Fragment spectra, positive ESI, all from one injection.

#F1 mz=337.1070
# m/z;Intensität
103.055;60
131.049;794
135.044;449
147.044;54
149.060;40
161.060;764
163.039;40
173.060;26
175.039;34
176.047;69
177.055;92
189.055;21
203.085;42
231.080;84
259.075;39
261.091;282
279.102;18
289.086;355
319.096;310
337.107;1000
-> Losses from the precursor: H2O to 319.096. Main product ions: 161.060 C10H9O2+, 135.044 C8H7O2+, 131.049 C9H7O+. [M+H-H2O]+ of C20H18O6; best candidate, uncertain: Hinokinin, O=C1OCC(Cc2ccc3c(c2)OCO3)C1Cc1ccc2c(c1)OCO2. tR 286 s.
Structure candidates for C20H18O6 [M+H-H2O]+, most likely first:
  Hinokinin, O=C1OCC(Cc2ccc3c(c2)OCO3)C1Cc1ccc2c(c1)OCO2: 0.63
  none of these: 0.37

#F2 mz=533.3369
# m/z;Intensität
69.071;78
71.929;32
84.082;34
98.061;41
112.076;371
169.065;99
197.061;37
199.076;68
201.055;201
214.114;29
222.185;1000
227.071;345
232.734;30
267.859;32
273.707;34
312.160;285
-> Low-mass fragments fit 112.076 C6H10NO+. Formula candidates: C33H45N2O4+ (score 0.31, explains 72%). tR 300 s.

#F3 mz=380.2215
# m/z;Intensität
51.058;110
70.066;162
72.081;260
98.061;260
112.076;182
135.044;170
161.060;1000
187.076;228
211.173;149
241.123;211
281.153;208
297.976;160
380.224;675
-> Fragments: 187.076 C12H11O2+, 161.060 C10H9O2+, 98.061 C5H8NO+, 72.081 C4H10N+. Best ion formula, uncertain: C24H30NO3+. tR 292 s.

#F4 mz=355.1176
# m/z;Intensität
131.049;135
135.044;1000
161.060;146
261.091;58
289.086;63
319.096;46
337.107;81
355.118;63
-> Fragments: 337.107 C20H17O5+, 161.060 C10H9O2+, 135.044 C8H7O2+, 131.049 C9H7O+. [M+H]+ of C20H18O6, probably Hinokinin, O=C1OCC(Cc2ccc3c(c2)OCO3)C1Cc1ccc2c(c1)OCO2. tR 286 s.
Structure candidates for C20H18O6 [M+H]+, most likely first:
  Hinokinin, O=C1OCC(Cc2ccc3c(c2)OCO3)C1Cc1ccc2c(c1)OCO2: 0.78
  none of these: 0.22

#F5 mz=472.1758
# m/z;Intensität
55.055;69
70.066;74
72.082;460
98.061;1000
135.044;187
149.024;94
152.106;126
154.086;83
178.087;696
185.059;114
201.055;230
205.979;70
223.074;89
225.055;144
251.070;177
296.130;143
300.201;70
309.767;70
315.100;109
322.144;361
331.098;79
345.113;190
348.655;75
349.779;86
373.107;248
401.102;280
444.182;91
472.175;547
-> Low-mass fragments fit 98.061 C5H8NO+, 70.066 C4H8N+. tR 307 s.

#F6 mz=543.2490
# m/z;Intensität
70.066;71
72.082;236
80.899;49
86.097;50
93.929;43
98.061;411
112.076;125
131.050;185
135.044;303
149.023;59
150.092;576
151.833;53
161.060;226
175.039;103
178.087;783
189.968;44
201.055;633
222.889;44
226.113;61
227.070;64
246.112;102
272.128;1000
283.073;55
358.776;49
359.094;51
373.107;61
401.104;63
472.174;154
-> Fragments: 272.128 C16H18NO3+, 201.055 C12H9O3+, 178.087 C10H12NO2+, 150.092 C9H12NO+. Best ion formula, uncertain: C32H35N2O6+. Likely class: Benzodioxoles. tR 287 s.

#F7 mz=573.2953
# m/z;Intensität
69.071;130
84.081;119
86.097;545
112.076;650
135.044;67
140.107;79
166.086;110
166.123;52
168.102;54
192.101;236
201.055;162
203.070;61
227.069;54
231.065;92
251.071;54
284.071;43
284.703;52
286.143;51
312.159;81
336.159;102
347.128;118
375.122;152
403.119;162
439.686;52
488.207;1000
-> Assigned ions: 488.207 C29H30NO6+, 403.119 C24H19O6+, 201.055 C12H9O3+, 192.101 C11H14NO2+, 112.076 C6H10NO+, 86.097 C5H12N+. Best ion formula, uncertain: C34H41N2O6+. tR 295 s.
Structure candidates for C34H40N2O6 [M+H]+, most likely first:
  O=C(C1C=CC(c2ccc3c(c2)OCO3)C(C(=O)N2CCCCC2)C1CCc1ccc2c(c1)OCO2)N1CCCCC1: 0.21
  none of these: 0.79

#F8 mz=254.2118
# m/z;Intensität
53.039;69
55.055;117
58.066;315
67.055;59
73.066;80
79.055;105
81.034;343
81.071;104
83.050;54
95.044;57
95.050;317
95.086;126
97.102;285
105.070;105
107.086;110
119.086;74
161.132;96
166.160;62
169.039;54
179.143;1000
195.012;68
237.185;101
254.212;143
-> Losses from the precursor: NH3 to 237.185. Peaks explained: 179.143 C12H19O+, 95.050 C6H7O+, 81.034 C5H5O+, 58.066 C3H8N+. Best ion formula, uncertain: C15H28NO2+. tR 288 s.

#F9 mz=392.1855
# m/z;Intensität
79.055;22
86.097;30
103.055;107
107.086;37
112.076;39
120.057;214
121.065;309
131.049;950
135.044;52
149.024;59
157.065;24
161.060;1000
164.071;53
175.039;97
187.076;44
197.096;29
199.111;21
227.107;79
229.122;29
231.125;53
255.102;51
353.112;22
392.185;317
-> Main product ions: 161.060 C10H9O2+, 131.049 C9H7O+, 121.065 C8H9O+. Best ion formula, uncertain: C24H26NO4+. tR 290 s.

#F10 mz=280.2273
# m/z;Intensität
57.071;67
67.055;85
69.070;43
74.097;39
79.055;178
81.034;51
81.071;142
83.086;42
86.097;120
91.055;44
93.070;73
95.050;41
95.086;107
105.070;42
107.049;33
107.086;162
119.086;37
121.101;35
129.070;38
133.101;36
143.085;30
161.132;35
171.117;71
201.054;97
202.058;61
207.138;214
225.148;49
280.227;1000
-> Assigned ions: 207.138 C13H19O2+, 79.055 C6H7+. A weak lead: FA 13:3;O amide of isobutylamine, C17H29NO2, [M+H]+. tR 288 s.

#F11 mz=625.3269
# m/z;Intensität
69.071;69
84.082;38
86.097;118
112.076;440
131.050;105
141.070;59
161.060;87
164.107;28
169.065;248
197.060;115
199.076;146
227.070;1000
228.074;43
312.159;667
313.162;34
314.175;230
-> Low-mass fragments fit 112.076 C6H10NO+, 86.097 C5H12N+, 69.071 C5H9+. Formula candidates: C38H45N2O6+ (score 0.19, explains 91%). tR 295 s.

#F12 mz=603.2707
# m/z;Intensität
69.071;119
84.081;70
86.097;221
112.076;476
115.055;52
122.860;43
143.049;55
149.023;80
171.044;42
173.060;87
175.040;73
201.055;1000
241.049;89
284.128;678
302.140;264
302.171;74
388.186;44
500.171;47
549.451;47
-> Low-mass fragments fit 112.076 C6H10NO+, 86.097 C5H12N+, 69.071 C5H9+. Formula candidates: C34H39N2O8+ (score 0.22, explains 87%). tR 291 s.

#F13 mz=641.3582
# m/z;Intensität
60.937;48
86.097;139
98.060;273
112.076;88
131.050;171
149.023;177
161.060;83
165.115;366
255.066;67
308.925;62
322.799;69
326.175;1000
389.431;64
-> Low-mass fragments fit 112.076 C6H10NO+, 98.060 C5H8NO+, 86.097 C5H12N+. Formula candidates: C39H49N2O6+ (score 0.14, explains 81%). tR 305 s.

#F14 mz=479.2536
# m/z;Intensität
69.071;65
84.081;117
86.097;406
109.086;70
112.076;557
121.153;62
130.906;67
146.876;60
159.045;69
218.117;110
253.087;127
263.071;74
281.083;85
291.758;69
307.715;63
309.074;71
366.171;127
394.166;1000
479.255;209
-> Low-mass fragments fit 112.076 C6H10NO+, 86.097 C5H12N+, 84.081 C5H10N+. tR 287 s.

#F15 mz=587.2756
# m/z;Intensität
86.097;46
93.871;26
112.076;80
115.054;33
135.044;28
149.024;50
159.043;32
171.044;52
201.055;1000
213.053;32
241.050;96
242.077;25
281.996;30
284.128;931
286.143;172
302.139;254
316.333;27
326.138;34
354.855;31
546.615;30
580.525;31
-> Best ion formula, uncertain: C34H39N2O7+. tR 307 s.

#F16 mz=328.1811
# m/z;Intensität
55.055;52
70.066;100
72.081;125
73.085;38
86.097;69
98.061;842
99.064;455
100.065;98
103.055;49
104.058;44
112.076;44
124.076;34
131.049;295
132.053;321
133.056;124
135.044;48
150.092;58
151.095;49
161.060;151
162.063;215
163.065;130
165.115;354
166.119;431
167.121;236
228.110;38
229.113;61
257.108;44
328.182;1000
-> Low-mass fragments fit 98.061 C5H8NO+, 86.097 C5H12N+, 72.081 C4H10N+. tR 301 s.

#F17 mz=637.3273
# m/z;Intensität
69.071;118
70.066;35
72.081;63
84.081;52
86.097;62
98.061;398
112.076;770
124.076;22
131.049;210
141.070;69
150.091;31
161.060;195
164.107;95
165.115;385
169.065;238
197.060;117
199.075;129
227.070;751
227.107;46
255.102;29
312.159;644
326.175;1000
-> Low-mass fragments fit 112.076 C6H10NO+, 98.061 C5H8NO+, 69.071 C5H9+. Formula candidates: C39H45N2O6+ (score 0.21, explains 100%). tR 299 s.

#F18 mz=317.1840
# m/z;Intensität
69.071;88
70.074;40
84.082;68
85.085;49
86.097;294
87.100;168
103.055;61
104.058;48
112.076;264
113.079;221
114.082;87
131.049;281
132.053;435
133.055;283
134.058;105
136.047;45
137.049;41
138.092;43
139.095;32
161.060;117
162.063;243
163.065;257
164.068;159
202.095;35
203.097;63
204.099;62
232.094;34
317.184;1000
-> Low-mass fragments fit 112.076 C6H10NO+, 86.097 C5H12N+, 84.082 C5H10N+. tR 294 s.

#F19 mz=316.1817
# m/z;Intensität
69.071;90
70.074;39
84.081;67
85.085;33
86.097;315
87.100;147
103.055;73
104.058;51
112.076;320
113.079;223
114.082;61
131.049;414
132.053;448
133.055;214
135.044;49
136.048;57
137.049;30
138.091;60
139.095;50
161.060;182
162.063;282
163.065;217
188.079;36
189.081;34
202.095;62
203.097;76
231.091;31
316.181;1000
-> Low-mass fragments fit 112.076 C6H10NO+, 86.097 C5H12N+, 69.071 C5H9+. tR 296 s.

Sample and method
Species named by the depositors: Homo sapiens
Instrument: Q Exactive
Sample metadata: method: C18 reverse phase, ESI positive, Q Exactive; extract: methanol-water (1:1)
Project: Pilot Anti-inflammatory Diet in Rheumatoid Arthritis Patients with Active Disease
Keywords: rheumatoid arthritis, diet
